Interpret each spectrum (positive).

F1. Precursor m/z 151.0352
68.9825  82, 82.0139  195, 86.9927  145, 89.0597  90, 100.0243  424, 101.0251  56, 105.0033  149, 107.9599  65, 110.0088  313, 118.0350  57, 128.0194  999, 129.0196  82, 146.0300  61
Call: Reads as magnesium adduct ion (MgC5H7N2O2+). (p = 0.79). Observed at 2.5 min.

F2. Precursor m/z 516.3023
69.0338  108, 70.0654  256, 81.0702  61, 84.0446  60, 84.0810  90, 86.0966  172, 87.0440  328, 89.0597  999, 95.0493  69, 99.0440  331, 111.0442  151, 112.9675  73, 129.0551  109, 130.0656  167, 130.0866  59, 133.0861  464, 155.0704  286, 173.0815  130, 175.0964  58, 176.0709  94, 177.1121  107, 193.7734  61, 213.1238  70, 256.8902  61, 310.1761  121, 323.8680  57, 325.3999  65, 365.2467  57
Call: Best ion formula, uncertain: C22H46NO12+. (p = 0.70). Observed at 2.5 min.
Fragment ions: 69.0338 = C4H5O+ | 81.0702 = C6H9+ | 87.0440 = C4H7O2+ | 89.0597 = C4H9O2+ | 95.0493 = C6H7O+ | 99.0440 = C5H7O2+ | 111.0442 = C6H7O2+ | 129.0551 = C6H9O3+ | 133.0861 = C6H13O3+ | 155.0704 = C8H11O3+ | 173.0815 = C8H13O4+ | 175.0964 = C8H15O4+ | 176.0709 = C10H10NO2+ | 177.1121 = C8H17O4+

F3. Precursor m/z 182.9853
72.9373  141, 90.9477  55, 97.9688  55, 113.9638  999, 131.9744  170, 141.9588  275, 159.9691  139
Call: Reads as inorganic or metal-containing ion. (p = 0.80). Observed at 2.6 min.

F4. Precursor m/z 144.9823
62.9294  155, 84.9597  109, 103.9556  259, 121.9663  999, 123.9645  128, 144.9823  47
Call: Reads as inorganic or metal-containing ion. (p = 0.80). Observed at 2.6 min.

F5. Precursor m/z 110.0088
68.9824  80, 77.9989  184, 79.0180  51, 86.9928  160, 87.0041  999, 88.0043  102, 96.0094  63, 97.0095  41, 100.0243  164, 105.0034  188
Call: Reads as magnesium adduct ion (MgC3H4NO2+). (p = 0.94). Observed at 2.7 min.

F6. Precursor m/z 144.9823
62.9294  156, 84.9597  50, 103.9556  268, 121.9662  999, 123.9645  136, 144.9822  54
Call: Reads as inorganic or metal-containing ion. (p = 0.80). Observed at 3.1 min.

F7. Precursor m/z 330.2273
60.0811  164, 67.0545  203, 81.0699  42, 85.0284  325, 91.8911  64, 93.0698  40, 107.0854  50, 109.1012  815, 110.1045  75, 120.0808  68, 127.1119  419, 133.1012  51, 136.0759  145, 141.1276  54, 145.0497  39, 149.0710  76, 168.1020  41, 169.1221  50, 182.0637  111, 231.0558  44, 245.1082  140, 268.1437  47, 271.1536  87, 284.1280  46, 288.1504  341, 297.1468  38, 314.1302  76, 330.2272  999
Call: A weak lead: CAR 10:1;O, C17H31NO5, [M+H]+. This scan alone may not settle the call. (p = 0.53). Observed at 3.3 min.
Fragment ions: 60.0811 = C3H10N+ | 67.0545 = C5H7+ | 81.0699 = C6H9+ | 85.0284 = C4H5O2+ | 93.0698 = C7H9+ | 107.0854 = C8H11+ | 109.1012 = C8H13+ | 120.0808 = C8H10N+ | 127.1119 = C8H15O+ | 133.1012 = C10H13+ | 136.0759 = C8H10NO+ | 141.1276 = C9H17O+ | 145.0497 = C6H9O4+ | 168.1020 = C9H14NO2+ | 169.1221 = C10H17O2+ | 271.1536 = C14H23O5+ (loss of C3H9N) | 330.2272 = C17H32NO5+ precursor

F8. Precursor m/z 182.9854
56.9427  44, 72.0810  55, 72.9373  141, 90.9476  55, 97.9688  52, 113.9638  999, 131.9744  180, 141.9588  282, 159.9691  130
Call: Reads as inorganic or metal-containing ion. (p = 0.80). Observed at 3.5 min.

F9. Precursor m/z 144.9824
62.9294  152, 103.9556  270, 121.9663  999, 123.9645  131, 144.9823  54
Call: Reads as inorganic or metal-containing ion. (p = 0.80). Observed at 3.5 min.

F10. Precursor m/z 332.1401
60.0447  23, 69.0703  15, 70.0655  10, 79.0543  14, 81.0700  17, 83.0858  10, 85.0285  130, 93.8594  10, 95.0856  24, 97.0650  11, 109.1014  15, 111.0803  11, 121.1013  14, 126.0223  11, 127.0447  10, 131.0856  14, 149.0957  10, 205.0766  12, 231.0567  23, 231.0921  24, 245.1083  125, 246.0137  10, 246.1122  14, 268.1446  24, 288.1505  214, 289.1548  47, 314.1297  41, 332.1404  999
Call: Ion C17H19FN3O3+, likely [M+H]+ of C17H18FN3O3; structure open. Likely class: Quinolines and derivatives. This scan alone may not settle the call. (p = 0.92). Observed at 3.5 min.
Fragment ions: 60.0447 = C2H6NO+ | 69.0703 = C5H9+ | 70.0655 = C4H8N+ | 79.0543 = C6H7+ | 81.0700 = C6H9+ | 83.0858 = C6H11+ | 85.0285 = C4H5O2+ | 95.0856 = C7H11+ | 97.0650 = C6H9O+ | 109.1014 = C8H13+ | 111.0803 = C7H11O+ | 121.1013 = C9H13+ | 131.0856 = C10H11+ | 149.0957 = C10H13O+ | 231.0567 = C12H8FN2O2+ | 268.1446 = C16H18N3O+ (loss of CHFO2) | 288.1505 = C16H19FN3O+ (loss of CO2) | 314.1297 = C17H17FN3O2+ (loss of H2O) | 332.1404 = C17H19FN3O3+ precursor

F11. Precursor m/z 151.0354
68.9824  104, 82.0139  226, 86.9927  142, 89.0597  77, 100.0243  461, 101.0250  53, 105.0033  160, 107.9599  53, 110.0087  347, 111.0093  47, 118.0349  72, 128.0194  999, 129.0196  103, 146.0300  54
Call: Reads as magnesium adduct ion (MgC5H7N2O2+). (p = 0.79). Observed at 3.6 min.

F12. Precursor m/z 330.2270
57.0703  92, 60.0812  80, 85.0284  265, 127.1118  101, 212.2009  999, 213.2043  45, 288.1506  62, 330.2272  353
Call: Best ion formula, uncertain: C17H32NO5+. (p = 0.75). Observed at 3.6 min.
Fragment ions: 57.0703 = C4H9+ | 60.0812 = C3H10N+ | 85.0284 = C4H5O2+ | 127.1118 = C8H15O+ | 212.2009 = C13H26NO+ | 330.2272 = C17H32NO5+ precursor

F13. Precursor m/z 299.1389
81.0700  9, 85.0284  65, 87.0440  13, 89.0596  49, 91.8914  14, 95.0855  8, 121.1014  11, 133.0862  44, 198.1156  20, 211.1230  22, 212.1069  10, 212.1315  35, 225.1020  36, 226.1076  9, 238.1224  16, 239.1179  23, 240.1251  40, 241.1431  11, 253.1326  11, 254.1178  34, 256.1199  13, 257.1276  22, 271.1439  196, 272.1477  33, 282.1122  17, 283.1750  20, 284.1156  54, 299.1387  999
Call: Ion C17H19N2O3+, likely [M+H]+ of C17H18N2O3; structure open. (p = 0.86). Observed at 3.6 min.
Fragment ions: 81.0700 = C6H9+ | 85.0284 = C4H5O2+ | 87.0440 = C4H7O2+ | 95.0855 = C7H11+ | 121.1014 = C9H13+ | 198.1156 = C13H14N2+• | 211.1230 = C14H15N2+ (loss of C3H4O3) | 212.1069 = C14H14NO+ (loss of C3H5NO2) | 212.1315 = C14H16N2+• | 225.1020 = C14H13N2O+ (loss of C3H6O2) | 238.1224 = C16H16NO+ (loss of CH3NO2) | 239.1179 = C15H15N2O+ (loss of C2H4O2) | 240.1251 = C15H16N2O+• | 254.1178 = C16H16NO2+ (loss of CH3NO) | 257.1276 = C15H17N2O2+ (loss of C2H2O) | 271.1439 = C16H19N2O2+ (loss of CO) | 282.1122 = C17H16NO3+ (loss of NH3) | 284.1156 = C16H16N2O3+• | 299.1387 = C17H19N2O3+ precursor

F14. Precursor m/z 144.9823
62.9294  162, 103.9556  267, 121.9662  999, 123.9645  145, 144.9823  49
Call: Reads as inorganic or metal-containing ion. (p = 0.80). Observed at 3.7 min.

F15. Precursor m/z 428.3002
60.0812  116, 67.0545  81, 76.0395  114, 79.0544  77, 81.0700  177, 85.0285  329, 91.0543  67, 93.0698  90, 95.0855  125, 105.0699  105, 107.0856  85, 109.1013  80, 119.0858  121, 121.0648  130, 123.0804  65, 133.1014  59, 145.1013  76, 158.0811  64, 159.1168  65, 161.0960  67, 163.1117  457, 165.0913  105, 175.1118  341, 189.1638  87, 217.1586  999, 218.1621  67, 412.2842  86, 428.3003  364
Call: Best ion formula, uncertain: C23H42NO6+. (p = 0.80). Observed at 3.7 min.
Fragment ions: 60.0812 = C3H10N+ | 67.0545 = C5H7+ | 76.0395 = C2H6NO2+ | 79.0544 = C6H7+ | 81.0700 = C6H9+ | 85.0285 = C4H5O2+ | 91.0543 = C7H7+ | 93.0698 = C7H9+ | 95.0855 = C7H11+ | 105.0699 = C8H9+ | 107.0856 = C8H11+ | 109.1013 = C8H13+ | 119.0858 = C9H11+ | 121.0648 = C8H9O+ | 123.0804 = C8H11O+ | 133.1014 = C10H13+ | 145.1013 = C11H13+ | 158.0811 = C7H12NO3+ | 159.1168 = C12H15+ | 161.0960 = C11H13O+ | 163.1117 = C11H15O+ | 165.0913 = C10H13O2+ | 175.1118 = C12H15O+ | 189.1638 = C14H21+ | 217.1586 = C15H21O+ | 428.3003 = C23H42NO6+ precursor

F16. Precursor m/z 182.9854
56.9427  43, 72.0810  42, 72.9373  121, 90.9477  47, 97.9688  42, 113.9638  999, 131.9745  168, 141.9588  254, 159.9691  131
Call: Reads as inorganic or metal-containing ion. (p = 0.80). Observed at 3.8 min.

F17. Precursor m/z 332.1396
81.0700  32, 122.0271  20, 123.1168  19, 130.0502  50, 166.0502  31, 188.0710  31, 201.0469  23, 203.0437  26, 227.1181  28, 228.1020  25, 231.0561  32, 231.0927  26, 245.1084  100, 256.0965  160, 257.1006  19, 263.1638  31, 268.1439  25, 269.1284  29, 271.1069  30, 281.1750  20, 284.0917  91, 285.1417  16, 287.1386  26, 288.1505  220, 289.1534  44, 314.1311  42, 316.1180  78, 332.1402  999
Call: Ion C17H19FN3O3+, likely [M+H]+ of C17H18FN3O3; structure open. Likely class: Quinolines and derivatives. This scan alone may not settle the call. (p = 0.85). Observed at 3.8 min.
Fragment ions: 81.0700 = C6H9+ | 123.1168 = C9H15+ | 130.0502 = C5H8NO3+ | 166.0502 = C8H8NO3+ | 201.0469 = C11H6FN2O+ | 227.1181 = C14H15N2O+ | 228.1020 = C14H14NO2+ | 231.0561 = C12H8FN2O2+ | 256.0965 = C15H14NO3+ (loss of C2H5FN2) | 268.1439 = C16H18N3O+ (loss of CHFO2) | 269.1284 = C16H17N2O2+ (loss of CH2FNO) | 271.1069 = C15H15N2O3+ (loss of C2H4FN) | 287.1386 = C16H19N2O3+ (loss of CFN) | 288.1505 = C16H19FN3O+ (loss of CO2) | 314.1311 = C17H17FN3O2+ (loss of H2O) | 332.1402 = C17H19FN3O3+ precursor

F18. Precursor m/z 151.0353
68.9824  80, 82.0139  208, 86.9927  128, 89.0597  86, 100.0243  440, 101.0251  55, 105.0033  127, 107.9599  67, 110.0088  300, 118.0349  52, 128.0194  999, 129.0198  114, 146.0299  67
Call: Reads as magnesium adduct ion (MgC5H7N2O2+). (p = 0.79). Observed at 4.0 min.

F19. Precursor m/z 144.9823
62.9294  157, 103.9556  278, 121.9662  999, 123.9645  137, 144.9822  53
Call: Reads as inorganic or metal-containing ion. (p = 0.80). Observed at 4.1 min.

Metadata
Organism: Homo sapiens
Mass spectrometer: Q Exactive
Study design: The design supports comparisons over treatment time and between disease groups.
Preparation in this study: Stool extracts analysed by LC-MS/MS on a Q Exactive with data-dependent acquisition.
Clinical group: Crohn's disease
Time: week 6
Material: feces
Data set: Untargeted Metabolomics Samples UCSD
